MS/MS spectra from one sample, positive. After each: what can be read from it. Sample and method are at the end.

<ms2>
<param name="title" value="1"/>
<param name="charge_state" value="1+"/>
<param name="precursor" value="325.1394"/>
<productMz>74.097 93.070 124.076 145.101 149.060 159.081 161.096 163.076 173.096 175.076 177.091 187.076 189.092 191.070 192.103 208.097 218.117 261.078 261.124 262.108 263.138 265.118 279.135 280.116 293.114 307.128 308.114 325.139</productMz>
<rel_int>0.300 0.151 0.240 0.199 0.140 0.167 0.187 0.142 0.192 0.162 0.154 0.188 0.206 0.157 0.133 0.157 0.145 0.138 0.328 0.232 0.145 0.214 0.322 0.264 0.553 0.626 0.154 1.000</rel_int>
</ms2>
Neutral losses: NH3 to 308.114, CH4O to 293.114, CH2O2 to 279.135, CH2O2 + H2O to 261.124. Ion formula C15H21N2O6+; adduct and structure open. This scan alone may not settle the call. (p = 0.95). Elutes at 2.2 min.

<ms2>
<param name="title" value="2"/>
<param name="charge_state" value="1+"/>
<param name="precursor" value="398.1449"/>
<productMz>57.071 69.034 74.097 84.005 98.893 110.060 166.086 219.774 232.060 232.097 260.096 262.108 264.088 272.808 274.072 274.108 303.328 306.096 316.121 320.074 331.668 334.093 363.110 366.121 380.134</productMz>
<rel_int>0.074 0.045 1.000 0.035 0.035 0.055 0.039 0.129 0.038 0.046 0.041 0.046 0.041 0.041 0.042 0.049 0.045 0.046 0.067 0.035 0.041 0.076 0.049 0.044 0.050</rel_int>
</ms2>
Fragment formulas: 380.134 C18H22NO8+, 334.093 C16H16NO7+, 274.108 C15H16NO4+, 110.060 C6H8NO+, 74.097 C4H12N+, 57.071 C4H9+. Ion formula probably C18H24NO9+. (p = 0.60). Elutes at 2.2 min.

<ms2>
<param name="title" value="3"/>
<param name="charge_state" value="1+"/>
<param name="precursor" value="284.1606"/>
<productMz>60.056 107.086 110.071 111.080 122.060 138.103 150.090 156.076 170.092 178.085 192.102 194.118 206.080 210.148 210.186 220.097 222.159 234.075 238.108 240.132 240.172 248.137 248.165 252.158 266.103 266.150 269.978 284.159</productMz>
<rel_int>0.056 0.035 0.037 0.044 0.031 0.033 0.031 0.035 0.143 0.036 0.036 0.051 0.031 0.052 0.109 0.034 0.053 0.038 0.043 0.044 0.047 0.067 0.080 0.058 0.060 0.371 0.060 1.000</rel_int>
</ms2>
Neutral losses: H2O to 266.150, CO2 to 240.172. Small ions: 122.060 C7H8NO+, 107.086 C8H11+. Elutes at 2.3 min.

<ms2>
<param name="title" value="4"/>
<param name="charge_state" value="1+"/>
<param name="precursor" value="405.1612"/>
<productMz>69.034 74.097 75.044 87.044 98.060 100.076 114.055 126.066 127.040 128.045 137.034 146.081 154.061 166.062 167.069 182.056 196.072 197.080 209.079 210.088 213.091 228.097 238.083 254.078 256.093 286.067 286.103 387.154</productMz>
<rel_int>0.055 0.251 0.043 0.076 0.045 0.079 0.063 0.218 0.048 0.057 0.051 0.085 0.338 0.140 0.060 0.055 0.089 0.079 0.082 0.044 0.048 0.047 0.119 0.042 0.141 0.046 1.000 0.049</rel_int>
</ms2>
Small ions: 146.081 C6H12NO3+, 126.066 C5H8N3O+, 74.097 C4H12N+. Elutes at 2.3 min.

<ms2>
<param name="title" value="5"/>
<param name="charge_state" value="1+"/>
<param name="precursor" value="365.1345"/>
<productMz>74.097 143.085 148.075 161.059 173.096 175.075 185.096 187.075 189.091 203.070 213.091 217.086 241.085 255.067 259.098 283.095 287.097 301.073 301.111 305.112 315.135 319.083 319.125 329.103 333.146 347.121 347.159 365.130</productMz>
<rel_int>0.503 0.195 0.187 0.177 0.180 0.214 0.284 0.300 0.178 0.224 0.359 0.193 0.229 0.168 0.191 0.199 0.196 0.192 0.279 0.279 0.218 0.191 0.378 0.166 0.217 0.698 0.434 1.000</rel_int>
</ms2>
Small ions: 74.097 C4H12N+. Elutes at 2.3 min.

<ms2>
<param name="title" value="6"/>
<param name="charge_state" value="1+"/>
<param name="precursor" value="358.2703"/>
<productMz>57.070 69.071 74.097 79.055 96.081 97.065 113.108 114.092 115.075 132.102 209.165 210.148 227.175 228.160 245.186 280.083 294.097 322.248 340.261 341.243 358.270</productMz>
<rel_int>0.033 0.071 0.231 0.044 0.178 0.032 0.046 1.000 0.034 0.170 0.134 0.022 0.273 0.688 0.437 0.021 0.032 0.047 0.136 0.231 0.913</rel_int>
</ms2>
Neutral losses: H2O to 340.261. Fragment formulas: 228.160 C12H22NO3+, 114.092 C6H12NO+. Likely 6-[6-(6-aminohexanoylamino)hexanoylamino]hexanoic acid, NCCCCCC(=O)NCCCCCC(=O)NCCCCCC(=O)O (C18H35N3O4, [M+H]+). (p = 0.70). Elutes at 2.3 min.
Chance of each structure for C18H35N3O4 [M+H]+: 6-[6-(6-aminohexanoylamino)hexanoylamino]hexanoic acid, NCCCCCC(=O)NCCCCCC(=O)NCCCCCC(=O)O 0.70; other 0.30

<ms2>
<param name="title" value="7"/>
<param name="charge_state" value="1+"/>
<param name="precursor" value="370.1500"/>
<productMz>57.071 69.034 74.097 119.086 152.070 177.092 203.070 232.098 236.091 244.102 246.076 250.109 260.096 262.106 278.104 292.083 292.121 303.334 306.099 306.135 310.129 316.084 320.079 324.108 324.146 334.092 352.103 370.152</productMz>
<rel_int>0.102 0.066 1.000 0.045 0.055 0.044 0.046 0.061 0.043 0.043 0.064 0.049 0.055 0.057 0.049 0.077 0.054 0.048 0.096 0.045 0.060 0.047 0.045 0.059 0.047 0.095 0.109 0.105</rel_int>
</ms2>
Fragment formulas: 306.099 C15H16NO6+, 74.097 C4H12N+, 57.071 C4H9+. Ion formula probably C17H24NO8+. (p = 0.56). Elutes at 2.3 min.

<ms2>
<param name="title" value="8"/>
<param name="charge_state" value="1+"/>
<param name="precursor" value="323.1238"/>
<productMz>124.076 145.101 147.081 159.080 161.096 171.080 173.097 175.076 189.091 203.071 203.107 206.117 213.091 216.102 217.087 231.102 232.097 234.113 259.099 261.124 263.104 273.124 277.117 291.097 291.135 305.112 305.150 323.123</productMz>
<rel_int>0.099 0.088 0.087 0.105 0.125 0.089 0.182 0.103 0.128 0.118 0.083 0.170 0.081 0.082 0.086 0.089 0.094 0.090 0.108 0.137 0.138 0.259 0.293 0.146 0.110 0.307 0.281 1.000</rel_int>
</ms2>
Neutral losses: C2H4O2 to 263.104. Small ions: 145.101 C11H13+, 124.076 C7H10NO+. Elutes at 2.3 min.

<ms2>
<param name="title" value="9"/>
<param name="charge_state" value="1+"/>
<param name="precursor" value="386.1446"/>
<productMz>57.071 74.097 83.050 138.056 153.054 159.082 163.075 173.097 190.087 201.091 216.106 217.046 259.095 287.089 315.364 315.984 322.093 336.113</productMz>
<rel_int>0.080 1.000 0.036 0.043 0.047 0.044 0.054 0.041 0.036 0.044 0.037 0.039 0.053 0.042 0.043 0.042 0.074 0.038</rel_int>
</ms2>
Ion formula probably C17H24NO9+. This ion alone may not settle the call. (p = 0.80). Elutes at 2.3 min.

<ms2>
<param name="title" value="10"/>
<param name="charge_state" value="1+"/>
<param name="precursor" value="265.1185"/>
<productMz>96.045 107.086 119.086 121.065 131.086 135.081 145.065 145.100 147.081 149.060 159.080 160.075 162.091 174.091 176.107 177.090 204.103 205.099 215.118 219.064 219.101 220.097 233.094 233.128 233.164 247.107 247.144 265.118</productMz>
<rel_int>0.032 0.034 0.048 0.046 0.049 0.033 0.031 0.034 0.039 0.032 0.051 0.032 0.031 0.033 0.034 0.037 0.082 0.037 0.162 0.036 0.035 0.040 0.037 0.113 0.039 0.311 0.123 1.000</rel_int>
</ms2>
Neutral losses: CH4O to 233.094, CH3NO to 220.097, C2H4O2 to 205.099. Peaks explained: 220.097 C12H14NO3+, 204.103 C12H14NO2+, 159.080 C11H11O+, 131.086 C10H11+, 121.065 C8H9O+, 119.086 C9H11+. Ion formula C13H17N2O4+; adduct and structure open. Elutes at 2.3 min.

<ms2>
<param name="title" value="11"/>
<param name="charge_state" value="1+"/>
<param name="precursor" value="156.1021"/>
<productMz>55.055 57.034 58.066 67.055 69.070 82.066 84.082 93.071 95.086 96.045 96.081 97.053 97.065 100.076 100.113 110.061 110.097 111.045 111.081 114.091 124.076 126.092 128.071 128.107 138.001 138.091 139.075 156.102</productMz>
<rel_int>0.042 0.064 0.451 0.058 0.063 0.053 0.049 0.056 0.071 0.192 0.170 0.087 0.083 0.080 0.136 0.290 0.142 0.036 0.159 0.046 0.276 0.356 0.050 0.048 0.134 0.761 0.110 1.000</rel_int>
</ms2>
Neutral losses: H2O to 138.091, CH2O to 126.092, CH4O to 124.076, C2H6O to 110.061. Fragments: 138.091 C8H12NO+, 58.066 C3H8N+. Likely formula C8H13NO2 ([M+H]+, ion C8H14NO2+). (p = 0.81). Elutes at 2.3 min.

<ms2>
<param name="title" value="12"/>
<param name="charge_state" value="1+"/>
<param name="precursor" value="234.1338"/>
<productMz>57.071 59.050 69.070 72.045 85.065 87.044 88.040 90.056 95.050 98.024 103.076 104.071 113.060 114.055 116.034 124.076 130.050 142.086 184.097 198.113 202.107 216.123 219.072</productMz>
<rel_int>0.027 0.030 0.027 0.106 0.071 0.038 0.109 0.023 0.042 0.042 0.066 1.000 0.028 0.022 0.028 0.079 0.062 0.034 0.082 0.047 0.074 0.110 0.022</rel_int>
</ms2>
Neutral losses: H2O to 216.123. Assigned ions: 104.071 C4H10NO2+, 88.040 C3H6NO2+, 72.045 C3H6NO+. [M+H]+ of C10H19NO5; best candidate, uncertain: Methyl pantothenate, COC(=O)CCNC(=O)C(O)C(C)(C)CO. Class: Carboxylic acids and derivatives. (p = 0.64). Elutes at 2.3 min.
Chance of each structure for C10H19NO5 [M+H]+: Methyl pantothenate, COC(=O)CCNC(=O)C(O)C(C)(C)CO 0.64; other 0.36

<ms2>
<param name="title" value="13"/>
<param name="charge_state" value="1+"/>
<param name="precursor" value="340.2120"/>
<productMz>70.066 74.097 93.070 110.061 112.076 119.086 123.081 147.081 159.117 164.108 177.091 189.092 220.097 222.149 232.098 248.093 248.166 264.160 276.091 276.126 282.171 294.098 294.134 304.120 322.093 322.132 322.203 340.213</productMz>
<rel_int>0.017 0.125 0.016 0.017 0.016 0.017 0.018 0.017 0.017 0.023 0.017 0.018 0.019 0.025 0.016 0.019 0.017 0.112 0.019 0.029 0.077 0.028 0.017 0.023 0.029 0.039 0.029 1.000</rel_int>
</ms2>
Neutral losses: H2O to 322.203. Peaks explained: 322.203 C18H28NO4+, 282.171 C15H24NO4+, 264.160 C15H22NO3+, 222.149 C13H20NO2+, 164.108 C10H14NO+, 74.097 C4H12N+. Ion formula probably C18H30NO5+. (p = 0.76). Elutes at 2.3 min.

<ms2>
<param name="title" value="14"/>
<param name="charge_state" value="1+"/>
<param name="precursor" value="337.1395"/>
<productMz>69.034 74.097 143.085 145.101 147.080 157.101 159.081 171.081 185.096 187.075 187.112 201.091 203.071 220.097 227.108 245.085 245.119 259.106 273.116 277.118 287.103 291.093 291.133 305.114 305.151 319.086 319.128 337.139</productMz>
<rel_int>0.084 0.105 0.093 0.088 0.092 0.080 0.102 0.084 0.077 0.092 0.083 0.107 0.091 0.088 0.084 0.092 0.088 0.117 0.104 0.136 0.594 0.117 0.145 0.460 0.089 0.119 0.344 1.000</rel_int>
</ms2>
Neutral losses: CH4O to 305.114, C2H4O2 to 277.118. Ion formula probably C16H21N2O6+. This scan alone may not settle the call. (p = 0.79). Elutes at 2.4 min.

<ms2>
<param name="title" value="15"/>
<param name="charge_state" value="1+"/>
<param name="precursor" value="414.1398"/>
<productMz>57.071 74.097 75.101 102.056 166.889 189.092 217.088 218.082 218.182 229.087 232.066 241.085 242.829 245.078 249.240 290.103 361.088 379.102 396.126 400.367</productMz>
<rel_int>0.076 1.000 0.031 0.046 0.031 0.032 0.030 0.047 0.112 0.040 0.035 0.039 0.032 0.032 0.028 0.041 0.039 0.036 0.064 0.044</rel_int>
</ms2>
Small ions: 74.097 C4H12N+. Tentative formulas, best first: C18H24NO10+, score 0.90. Top candidate: [M+H]+ of C18H23NO10. Elutes at 2.4 min.

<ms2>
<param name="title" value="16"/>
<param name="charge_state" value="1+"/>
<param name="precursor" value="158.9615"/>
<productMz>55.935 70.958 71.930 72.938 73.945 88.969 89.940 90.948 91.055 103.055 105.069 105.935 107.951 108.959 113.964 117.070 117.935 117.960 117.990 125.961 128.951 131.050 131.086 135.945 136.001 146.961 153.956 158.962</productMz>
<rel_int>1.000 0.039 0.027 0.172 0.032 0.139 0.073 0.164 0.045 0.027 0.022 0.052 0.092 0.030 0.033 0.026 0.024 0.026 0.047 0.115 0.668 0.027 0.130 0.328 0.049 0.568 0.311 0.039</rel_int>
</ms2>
Likely inorganic or metal-containing ion. (p = 0.80). Elutes at 2.4 min.

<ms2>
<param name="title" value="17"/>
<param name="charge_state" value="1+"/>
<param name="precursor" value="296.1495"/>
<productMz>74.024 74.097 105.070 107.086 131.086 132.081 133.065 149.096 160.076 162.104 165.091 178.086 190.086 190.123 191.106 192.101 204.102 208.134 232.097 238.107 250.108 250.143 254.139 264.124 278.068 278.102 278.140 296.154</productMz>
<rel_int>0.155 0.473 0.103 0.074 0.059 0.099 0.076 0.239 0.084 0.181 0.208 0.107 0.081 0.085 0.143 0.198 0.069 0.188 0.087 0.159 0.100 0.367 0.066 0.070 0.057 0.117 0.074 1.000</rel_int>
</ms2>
Neutral losses: H2O to 278.140, CH4O to 264.124, C2H2O to 254.139, C2H6O to 250.108. Small ions: 162.104 C9H12N3+, 149.096 C10H13O+, 74.097 C4H12N+. Elutes at 2.4 min.

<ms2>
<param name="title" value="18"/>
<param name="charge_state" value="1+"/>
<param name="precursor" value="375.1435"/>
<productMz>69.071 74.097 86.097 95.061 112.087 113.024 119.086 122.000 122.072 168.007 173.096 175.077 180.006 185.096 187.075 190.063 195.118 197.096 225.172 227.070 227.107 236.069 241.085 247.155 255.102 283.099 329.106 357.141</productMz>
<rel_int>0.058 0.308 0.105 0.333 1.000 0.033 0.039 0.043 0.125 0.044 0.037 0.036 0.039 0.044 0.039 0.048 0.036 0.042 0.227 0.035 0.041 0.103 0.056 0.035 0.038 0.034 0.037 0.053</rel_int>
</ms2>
Small ions: 122.072 C6H8N3+, 112.087 C5H10N3+, 95.061 C5H7N2+. Elutes at 2.4 min.

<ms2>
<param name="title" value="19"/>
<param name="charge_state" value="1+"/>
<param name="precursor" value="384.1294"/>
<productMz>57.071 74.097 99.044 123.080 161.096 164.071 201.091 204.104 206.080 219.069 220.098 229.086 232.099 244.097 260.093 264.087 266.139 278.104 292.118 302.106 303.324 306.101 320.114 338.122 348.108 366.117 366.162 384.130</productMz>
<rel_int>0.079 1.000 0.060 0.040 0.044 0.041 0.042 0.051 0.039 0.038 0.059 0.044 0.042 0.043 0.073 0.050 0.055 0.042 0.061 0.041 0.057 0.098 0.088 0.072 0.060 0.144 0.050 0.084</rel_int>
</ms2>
Ion formula probably C17H22NO9+. This scan alone may not settle the call. (p = 0.87). Elutes at 2.4 min.

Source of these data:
Source given for the study: environmental samples
MS platform: Q Exactive HF
Preparation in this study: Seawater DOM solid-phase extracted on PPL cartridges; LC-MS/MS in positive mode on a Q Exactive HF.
Sample: setting: ocean cast 43; extract: PPL solid-phase extraction; material: seawater dissolved organic matter; method: LC-MS/MS positive mode, Q Exactive HF
Study: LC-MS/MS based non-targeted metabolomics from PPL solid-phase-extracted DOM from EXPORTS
